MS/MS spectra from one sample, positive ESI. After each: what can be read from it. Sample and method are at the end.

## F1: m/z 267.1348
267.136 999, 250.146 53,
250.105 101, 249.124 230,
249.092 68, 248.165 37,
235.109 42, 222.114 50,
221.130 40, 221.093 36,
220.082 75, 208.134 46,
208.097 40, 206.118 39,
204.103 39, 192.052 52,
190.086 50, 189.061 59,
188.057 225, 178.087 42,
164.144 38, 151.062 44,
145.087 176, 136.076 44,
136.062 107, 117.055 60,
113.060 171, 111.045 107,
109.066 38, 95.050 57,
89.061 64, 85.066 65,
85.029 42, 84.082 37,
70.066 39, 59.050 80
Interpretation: Ion C13H19N2O4+, likely [M+H]+ of C13H18N2O4; structure open. Retention time: 2.8 min.
Peak assignments: 59.050 C3H7O+; 70.066 C4H8N+; 84.082 C5H10N+; 85.029 C4H5O2+; 85.066 C5H9O+; 89.061 C4H9O2+; 95.050 C6H7O+; 109.066 C7H9O+; 111.045 C6H7O2+; 113.060 C6H9O2+; 117.055 C5H9O3+; 136.076 C8H10NO+; 145.087 C7H13O3+; 164.144 C11H18N+; 178.087 C10H12NO2+ loss of C3H7NO2; 190.086 C11H12NO2+ loss of C2H7NO2; 204.103 C12H14NO2+ loss of CH5NO2; 206.118 C12H16NO2+ loss of CH3NO2; 208.097 C11H14NO3+ loss of C2H5NO; 208.134 C12H18NO2+ loss of CHNO2; 221.093 C11H13N2O3+ loss of C2H6O; 221.130 C12H17N2O2+ loss of CH2O2; 222.114 C12H16NO3+ loss of CH3NO; 235.109 C12H15N2O3+ loss of CH4O; 249.124 C13H17N2O3+ loss of H2O; 267.136 C13H19N2O4+ (precursor)

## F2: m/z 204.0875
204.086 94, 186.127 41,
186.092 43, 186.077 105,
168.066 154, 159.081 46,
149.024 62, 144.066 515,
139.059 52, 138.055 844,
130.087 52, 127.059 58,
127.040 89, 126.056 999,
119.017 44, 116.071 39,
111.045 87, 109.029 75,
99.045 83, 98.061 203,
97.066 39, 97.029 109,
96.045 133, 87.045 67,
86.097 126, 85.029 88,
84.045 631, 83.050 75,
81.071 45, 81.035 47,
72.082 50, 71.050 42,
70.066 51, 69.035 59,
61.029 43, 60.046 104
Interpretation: [M+H-H2O]+ of C8H15NO6; probably N-acetylglucosamine, CC(=O)NC1C(O)OC(CO)C(O)C1O or a near isomer. Class: Organooxygen compounds. Retention time: 2.8 min.
Peak assignments: 60.046 C2H6NO+; 61.029 C2H5O2+; 69.035 C4H5O+; 70.066 C4H8N+; 71.050 C4H7O+; 72.082 C4H10N+; 81.035 C5H5O+; 81.071 C6H9+; 83.050 C5H7O+; 84.045 C4H6NO+; 85.029 C4H5O2+; 86.097 C5H12N+; 87.045 C4H7O2+; 96.045 C5H6NO+; 97.029 C5H5O2+; 98.061 C5H8NO+; 99.045 C5H7O2+; 109.029 C6H5O2+ loss of C2H9NO3; 111.045 C6H7O2+ loss of C2H7NO3; 126.056 C6H8NO2+ loss of C2H6O3; 127.040 C6H7O3+ loss of C2H7NO2; 130.087 C6H12NO2+ loss of C2H2O3; 138.055 C7H8NO2+ loss of CH6O3; 144.066 C6H10NO3+ loss of C2H4O2; 168.066 C8H10NO3+ loss of 2 H2O; 186.077 C8H12NO4+ loss of H2O; 204.086 C8H14NO5+ (precursor)
Possible structures for C8H15NO6 [M+H-H2O]+ (probability): N-acetylglucosamine, CC(=O)NC1C(O)OC(CO)C(O)C1O 0.22; N-Acetyl-D-Mannosamine, CC(=O)NC(C=O)C(O)C(O)C(O)CO 0.05; none of these 0.73

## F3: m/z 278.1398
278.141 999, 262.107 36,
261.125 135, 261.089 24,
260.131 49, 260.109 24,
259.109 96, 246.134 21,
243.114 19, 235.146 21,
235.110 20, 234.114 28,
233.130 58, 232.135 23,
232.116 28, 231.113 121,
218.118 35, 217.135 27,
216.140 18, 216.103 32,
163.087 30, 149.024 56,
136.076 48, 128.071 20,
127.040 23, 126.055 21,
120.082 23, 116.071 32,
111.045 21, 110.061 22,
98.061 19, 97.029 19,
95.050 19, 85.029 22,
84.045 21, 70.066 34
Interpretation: Ion C15H20NO4+, likely [M+H]+ of C15H19NO4; structure open. A better scan would help confirm this. Retention time: 2.8 min.
Peak assignments: 70.066 C4H8N+; 84.045 C4H6NO+; 85.029 C4H5O2+; 95.050 C6H7O+; 97.029 C5H5O2+; 98.061 C5H8NO+; 110.061 C6H8NO+; 111.045 C6H7O2+; 116.071 C5H10NO2+; 120.082 C8H10N+; 126.055 C6H8NO2+; 127.040 C6H7O3+; 128.071 C6H10NO2+; 136.076 C8H10NO+; 149.024 C8H5O3+; 216.103 C13H14NO2+ loss of C2H6O2; 216.140 C14H18NO+ loss of CH2O3; 218.118 C13H16NO2+ loss of C2H4O2; 232.135 C14H18NO2+ loss of CH2O2; 234.114 C13H16NO3+ loss of C2H4O; 260.131 C15H18NO3+ loss of H2O; 262.107 C14H16NO4+ loss of CH4; 278.141 C15H20NO4+ (precursor)

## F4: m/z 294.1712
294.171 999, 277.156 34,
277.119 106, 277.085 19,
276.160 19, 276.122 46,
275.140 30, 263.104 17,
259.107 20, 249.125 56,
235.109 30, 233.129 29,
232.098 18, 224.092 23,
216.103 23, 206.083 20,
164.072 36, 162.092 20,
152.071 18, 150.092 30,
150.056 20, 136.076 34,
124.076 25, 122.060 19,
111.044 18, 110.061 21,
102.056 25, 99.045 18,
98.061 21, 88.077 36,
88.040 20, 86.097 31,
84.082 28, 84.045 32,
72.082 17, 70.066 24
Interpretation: Tentative composition C16H24NO4+. This spectrum alone may not be enough to confirm it. Retention time: 2.8 min.
Peak assignments: 70.066 C4H8N+; 72.082 C4H10N+; 84.045 C4H6NO+; 84.082 C5H10N+; 86.097 C5H12N+; 88.040 C3H6NO2+; 88.077 C4H10NO+; 98.061 C5H8NO+; 99.045 C5H7O2+; 102.056 C4H8NO2+; 110.061 C6H8NO+; 111.044 C6H7O2+; 122.060 C7H8NO+; 124.076 C7H10NO+; 136.076 C8H10NO+; 150.056 C8H8NO2+; 150.092 C9H12NO+; 152.071 C8H10NO2+; 162.092 C10H12NO+; 164.072 C9H10NO2+; 206.083 C11H12NO3+ loss of C5H12O; 216.103 C13H14NO2+ loss of C3H10O2; 224.092 C11H14NO4+ loss of C5H10; 232.098 C13H14NO3+ loss of C3H10O; 276.160 C16H22NO3+ loss of H2O; 294.171 C16H24NO4+ (precursor)

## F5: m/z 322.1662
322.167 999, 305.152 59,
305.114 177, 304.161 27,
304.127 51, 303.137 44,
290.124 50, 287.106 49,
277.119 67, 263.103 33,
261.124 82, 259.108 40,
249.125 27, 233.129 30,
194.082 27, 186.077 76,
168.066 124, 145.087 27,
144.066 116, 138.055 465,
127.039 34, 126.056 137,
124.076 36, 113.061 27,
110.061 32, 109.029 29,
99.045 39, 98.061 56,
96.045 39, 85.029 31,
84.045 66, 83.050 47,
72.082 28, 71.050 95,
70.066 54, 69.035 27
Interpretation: Tentative composition C17H24NO5+. This spectrum alone may not be enough to confirm it. Retention time: 2.8 min.
Peak assignments: 69.035 C4H5O+; 70.066 C4H8N+; 71.050 C4H7O+; 72.082 C4H10N+; 83.050 C5H7O+; 84.045 C4H6NO+; 85.029 C4H5O2+; 96.045 C5H6NO+; 98.061 C5H8NO+; 99.045 C5H7O2+; 109.029 C6H5O2+; 110.061 C6H8NO+; 113.061 C6H9O2+; 124.076 C7H10NO+; 126.056 C6H8NO2+; 127.039 C6H7O3+; 138.055 C7H8NO2+; 144.066 C6H10NO3+; 145.087 C7H13O3+; 168.066 C8H10NO3+; 186.077 C8H12NO4+; 194.082 C10H12NO3+; 322.167 C17H24NO5+ (precursor)

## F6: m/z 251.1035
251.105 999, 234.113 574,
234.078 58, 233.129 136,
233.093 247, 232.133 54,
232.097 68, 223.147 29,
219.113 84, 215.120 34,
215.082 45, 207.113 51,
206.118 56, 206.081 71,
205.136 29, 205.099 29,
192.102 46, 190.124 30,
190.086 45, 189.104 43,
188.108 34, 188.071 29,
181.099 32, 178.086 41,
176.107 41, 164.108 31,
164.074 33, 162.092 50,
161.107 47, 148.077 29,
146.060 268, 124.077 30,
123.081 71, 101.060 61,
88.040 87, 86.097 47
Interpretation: Ion formula C12H15N2O4+; adduct and structure open. Retention time: 2.8 min.
Peak assignments: 88.040 C3H6NO2+; 101.060 C5H9O2+; 124.077 C7H10NO+; 146.060 C9H8NO+; 148.077 C9H10NO+; 161.107 C10H13N2+ loss of C2H2O4; 162.092 C10H12NO+ loss of C2H3NO3; 164.108 C10H14NO+ loss of C2HNO3; 176.107 C11H14NO+ loss of CHNO3; 178.086 C10H12NO2+ loss of C2H3NO2; 181.099 C9H13N2O2+ loss of C3H2O2; 188.071 C11H10NO2+ loss of CH5NO2; 189.104 C11H13N2O+ loss of CH2O3; 190.086 C11H12NO2+ loss of CH3NO2; 192.102 C11H14NO2+ loss of CHNO2; 205.099 C11H13N2O2+ loss of CH2O2; 206.081 C11H12NO3+ loss of CH3NO; 207.113 C11H15N2O2+ loss of CO2; 215.082 C12H11N2O2+ loss of 2 H2O; 233.093 C12H13N2O3+ loss of H2O; 234.078 C12H12NO4+ loss of NH3; 251.105 C12H15N2O4+ (precursor)

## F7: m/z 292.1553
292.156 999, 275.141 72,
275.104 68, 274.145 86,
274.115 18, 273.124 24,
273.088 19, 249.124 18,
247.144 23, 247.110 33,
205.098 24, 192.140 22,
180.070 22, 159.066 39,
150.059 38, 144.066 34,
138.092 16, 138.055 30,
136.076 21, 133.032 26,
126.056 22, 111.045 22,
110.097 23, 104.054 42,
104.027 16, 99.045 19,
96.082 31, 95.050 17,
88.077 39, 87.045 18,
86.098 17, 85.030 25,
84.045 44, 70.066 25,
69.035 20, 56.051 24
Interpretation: Ion C16H22NO4+, likely [M+H]+ of C16H21NO4; structure open. Retention time: 2.8 min.
Peak assignments: 56.051 C3H6N+; 69.035 C4H5O+; 70.066 C4H8N+; 84.045 C4H6NO+; 85.030 C4H5O2+; 86.098 C5H12N+; 87.045 C4H7O2+; 88.077 C4H10NO+; 95.050 C6H7O+; 96.082 C6H10N+; 99.045 C5H7O2+; 104.027 C7H4O+•; 110.097 C7H12N+; 111.045 C6H7O2+; 126.056 C6H8NO2+; 136.076 C8H10NO+; 138.055 C7H8NO2+; 138.092 C8H12NO+; 144.066 C6H10NO3+; 159.066 C7H11O4+; 192.140 C12H18NO+; 274.145 C16H20NO3+ loss of H2O; 292.156 C16H22NO4+ (precursor)

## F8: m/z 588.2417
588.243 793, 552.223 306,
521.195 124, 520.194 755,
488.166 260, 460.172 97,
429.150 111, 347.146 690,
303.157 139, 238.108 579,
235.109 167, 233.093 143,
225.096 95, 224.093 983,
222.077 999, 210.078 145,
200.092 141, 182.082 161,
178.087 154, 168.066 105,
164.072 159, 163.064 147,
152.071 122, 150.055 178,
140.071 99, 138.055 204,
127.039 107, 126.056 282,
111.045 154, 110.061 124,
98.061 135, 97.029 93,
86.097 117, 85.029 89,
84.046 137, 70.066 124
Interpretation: Mass differences fit 2 H2O to 552.223. Small ions: 111.045 C6H7O2+, 97.029 C5H5O2+, 86.097 C5H12N+, 85.029 C4H5O2+, 84.046 C4H6NO+, 70.066 C4H8N+. No formula scored well. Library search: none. Retention time: 2.8 min.

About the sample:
Listed for the study as a whole: Synechococcus, environmental samples
Mass spectrometer: Q Exactive
Sample: method: Pos mode, MS2
Dataset: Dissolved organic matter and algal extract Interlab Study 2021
Tags: Marine water, Phytoplankton
